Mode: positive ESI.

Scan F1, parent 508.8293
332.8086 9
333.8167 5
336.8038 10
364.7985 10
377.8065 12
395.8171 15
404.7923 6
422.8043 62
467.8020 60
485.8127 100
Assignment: Reads as inorganic or metal-containing ion. RT = 9.2 min

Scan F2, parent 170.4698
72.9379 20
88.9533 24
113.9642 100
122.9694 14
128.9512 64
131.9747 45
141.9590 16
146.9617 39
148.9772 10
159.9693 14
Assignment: Reads as inorganic or metal-containing ion. RT = 9.2 min

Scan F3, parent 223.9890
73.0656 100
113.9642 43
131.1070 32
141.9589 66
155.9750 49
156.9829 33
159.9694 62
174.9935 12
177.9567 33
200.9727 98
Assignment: Reads as inorganic or metal-containing ion. RT = 9.2 min

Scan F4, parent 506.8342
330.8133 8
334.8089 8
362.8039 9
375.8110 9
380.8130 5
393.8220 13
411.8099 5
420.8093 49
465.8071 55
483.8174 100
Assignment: Reads as inorganic or metal-containing ion. RT = 9.2 min

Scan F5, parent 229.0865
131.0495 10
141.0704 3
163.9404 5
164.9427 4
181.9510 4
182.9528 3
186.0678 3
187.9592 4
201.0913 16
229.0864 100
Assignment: Tentatively Desmethoxyyangonin, COc1cc(C=Cc2ccccc2)oc(=O)c1 (C14H12O3, [M+H]+). RT = 9.3 min.
Fragment ions: 131.0495 C9H7O+; 141.0704 C11H9+; 186.0678 C12H10O2+•; 201.0913 C13H13O2+; 229.0864 C14H13O3+ precursor
Possible structures for C14H12O3 [M+H]+ (probability): Desmethoxyyangonin, COc1cc(C=Cc2ccccc2)oc(=O)c1, p=57%; 4-(3-hydroxy-5-methoxyphenyl)benzaldehyde, COc1cc(O)cc(-c2ccc(C=O)cc2)c1, p=3%; other, p=40%

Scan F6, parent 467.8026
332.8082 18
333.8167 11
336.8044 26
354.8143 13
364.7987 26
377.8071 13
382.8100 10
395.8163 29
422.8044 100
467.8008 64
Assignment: Reads as inorganic or metal-containing ion. RT = 9.5 min

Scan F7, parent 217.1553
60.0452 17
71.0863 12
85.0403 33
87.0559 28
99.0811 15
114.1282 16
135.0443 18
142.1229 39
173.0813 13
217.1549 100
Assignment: Ion C10H21N2O3+, likely [M+H]+ of C10H20N2O3; structure open. RT = 9.7 min.
Fragment ions: 60.0452 C2H6NO+; 71.0863 C5H11+; 85.0403 C3H5N2O+; 87.0559 C3H7N2O+; 99.0811 C6H11O+; 114.1282 C7H16N+; 142.1229 C8H16NO+; 217.1549 C10H21N2O3+ precursor

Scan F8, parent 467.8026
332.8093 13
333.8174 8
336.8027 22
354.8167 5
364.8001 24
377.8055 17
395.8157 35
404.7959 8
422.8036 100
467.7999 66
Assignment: Reads as inorganic or metal-containing ion. RT = 9.8 min

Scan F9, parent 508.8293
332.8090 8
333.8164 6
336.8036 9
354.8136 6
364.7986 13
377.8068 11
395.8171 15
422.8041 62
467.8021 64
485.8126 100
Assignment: Reads as inorganic or metal-containing ion. RT = 9.9 min

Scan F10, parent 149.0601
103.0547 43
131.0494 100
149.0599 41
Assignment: The ion is C9H9O2+. RT = 10.5 min.
Fragment ions: 103.0547 C8H7+; 131.0494 C9H7O+; 149.0599 C9H9O2+ precursor
Possible structures for C9H8O2 [M+H]+ (probability): Cinnamic acid, O=C(O)C=Cc1ccccc1, p=14%; other, p=86%

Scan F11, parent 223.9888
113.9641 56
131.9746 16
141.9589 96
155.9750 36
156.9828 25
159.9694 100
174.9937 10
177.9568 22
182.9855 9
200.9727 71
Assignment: Reads as inorganic or metal-containing ion. RT = 10.5 min

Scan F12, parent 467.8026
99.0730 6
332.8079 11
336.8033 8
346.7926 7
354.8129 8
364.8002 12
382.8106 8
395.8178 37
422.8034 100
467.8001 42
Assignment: Reads as inorganic or metal-containing ion. RT = 10.7 min

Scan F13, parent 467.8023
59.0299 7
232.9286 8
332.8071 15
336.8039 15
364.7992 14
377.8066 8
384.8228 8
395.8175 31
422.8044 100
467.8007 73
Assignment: Reads as inorganic or metal-containing ion. RT = 11.3 min

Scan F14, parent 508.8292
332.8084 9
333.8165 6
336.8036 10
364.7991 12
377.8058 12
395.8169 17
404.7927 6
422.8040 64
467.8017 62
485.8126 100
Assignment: Reads as inorganic or metal-containing ion. RT = 11.6 min

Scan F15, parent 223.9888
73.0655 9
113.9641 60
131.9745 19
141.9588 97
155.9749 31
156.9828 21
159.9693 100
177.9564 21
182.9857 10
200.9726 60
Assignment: Reads as inorganic or metal-containing ion. RT = 11.6 min

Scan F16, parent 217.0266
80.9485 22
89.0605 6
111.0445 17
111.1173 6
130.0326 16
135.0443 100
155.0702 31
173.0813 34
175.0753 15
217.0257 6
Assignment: Ion formula probably C10H10KO3+. This ion alone may not settle the call. RT = 12.3 min

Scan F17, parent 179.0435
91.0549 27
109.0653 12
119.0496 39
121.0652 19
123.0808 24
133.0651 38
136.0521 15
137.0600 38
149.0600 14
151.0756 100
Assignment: Not annotated. RT = 12.3 min

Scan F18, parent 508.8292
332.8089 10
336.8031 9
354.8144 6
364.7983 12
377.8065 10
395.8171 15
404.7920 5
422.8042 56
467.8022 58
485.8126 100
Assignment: Reads as inorganic or metal-containing ion. RT = 12.4 min

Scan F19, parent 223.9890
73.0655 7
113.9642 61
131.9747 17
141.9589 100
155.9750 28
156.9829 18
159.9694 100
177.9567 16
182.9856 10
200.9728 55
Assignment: Reads as inorganic or metal-containing ion. RT = 12.6 min

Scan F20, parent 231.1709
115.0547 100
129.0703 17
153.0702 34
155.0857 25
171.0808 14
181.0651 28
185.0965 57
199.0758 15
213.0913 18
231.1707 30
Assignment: Unassigned. RT = 12.8 min

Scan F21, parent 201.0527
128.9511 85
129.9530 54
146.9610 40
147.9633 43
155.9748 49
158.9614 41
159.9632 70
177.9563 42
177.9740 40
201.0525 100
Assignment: The ion is C10H10NaO3+. This ion alone may not settle the call. Much of the strong signal is not assigned to this ion. RT = 12.8 min

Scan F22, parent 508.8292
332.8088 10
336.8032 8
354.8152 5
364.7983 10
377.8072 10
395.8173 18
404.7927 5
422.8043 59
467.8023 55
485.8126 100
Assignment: Reads as inorganic or metal-containing ion. RT = 12.9 min

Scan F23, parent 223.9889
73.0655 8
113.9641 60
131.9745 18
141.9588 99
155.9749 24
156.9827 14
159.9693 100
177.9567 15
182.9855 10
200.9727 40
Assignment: Reads as inorganic or metal-containing ion. RT = 13.4 min

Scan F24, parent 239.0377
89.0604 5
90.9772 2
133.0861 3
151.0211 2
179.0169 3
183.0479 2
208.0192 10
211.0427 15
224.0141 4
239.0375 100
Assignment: Ion formula probably C11H11O4S+. RT = 13.4 min.
Fragment ions: 151.0211 C8H7OS+; 179.0169 C9H7O2S+; 183.0479 C9H11O2S+; 208.0192 C10H8O3S+•; 211.0427 C10H11O3S+; 224.0141 C10H8O4S+•; 239.0375 C11H11O4S+ precursor

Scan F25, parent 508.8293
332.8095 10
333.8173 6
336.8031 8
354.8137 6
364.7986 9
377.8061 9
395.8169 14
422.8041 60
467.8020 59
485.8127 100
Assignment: Reads as inorganic or metal-containing ion. RT = 13.7 min

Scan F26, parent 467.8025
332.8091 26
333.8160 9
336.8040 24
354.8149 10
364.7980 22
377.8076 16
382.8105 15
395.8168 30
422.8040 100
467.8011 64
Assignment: Reads as inorganic or metal-containing ion. RT = 15.3 min

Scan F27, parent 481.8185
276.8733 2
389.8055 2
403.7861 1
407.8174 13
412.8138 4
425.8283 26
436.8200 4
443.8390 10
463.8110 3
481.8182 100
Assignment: Reads as inorganic or metal-containing ion. RT = 15.3 min

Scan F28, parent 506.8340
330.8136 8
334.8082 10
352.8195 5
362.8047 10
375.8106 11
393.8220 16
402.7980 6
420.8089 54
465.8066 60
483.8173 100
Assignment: Reads as inorganic or metal-containing ion. RT = 15.3 min

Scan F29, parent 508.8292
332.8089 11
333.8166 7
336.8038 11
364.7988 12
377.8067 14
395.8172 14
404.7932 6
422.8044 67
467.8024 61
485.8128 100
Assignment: Reads as inorganic or metal-containing ion. RT = 15.3 min

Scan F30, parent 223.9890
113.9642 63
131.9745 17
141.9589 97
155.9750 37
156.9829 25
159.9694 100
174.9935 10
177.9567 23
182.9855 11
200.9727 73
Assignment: Reads as inorganic or metal-containing ion. RT = 15.3 min

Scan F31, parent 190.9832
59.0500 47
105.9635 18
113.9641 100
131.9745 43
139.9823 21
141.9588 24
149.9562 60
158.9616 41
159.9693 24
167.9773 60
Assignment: Reads as inorganic or metal-containing ion. RT = 15.4 min

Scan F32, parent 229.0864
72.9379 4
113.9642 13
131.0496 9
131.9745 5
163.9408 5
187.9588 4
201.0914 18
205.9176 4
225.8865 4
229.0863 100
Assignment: Tentatively Desmethoxyyangonin, COc1cc(C=Cc2ccccc2)oc(=O)c1 (C14H12O3, [M+H]+). RT = 15.6 min

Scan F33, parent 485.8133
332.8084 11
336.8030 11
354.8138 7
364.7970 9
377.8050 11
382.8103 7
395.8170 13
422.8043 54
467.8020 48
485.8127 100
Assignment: Reads as inorganic or metal-containing ion. RT = 15.6 min

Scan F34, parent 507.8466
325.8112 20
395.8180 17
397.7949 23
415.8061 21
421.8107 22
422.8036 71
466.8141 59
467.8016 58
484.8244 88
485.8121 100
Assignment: Reads as inorganic or metal-containing ion. RT = 15.6 min

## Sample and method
Species: Piper betle
Mass spectrometer: Q Exactive
Material: stem
Study: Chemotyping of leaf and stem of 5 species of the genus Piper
Keywords: piper
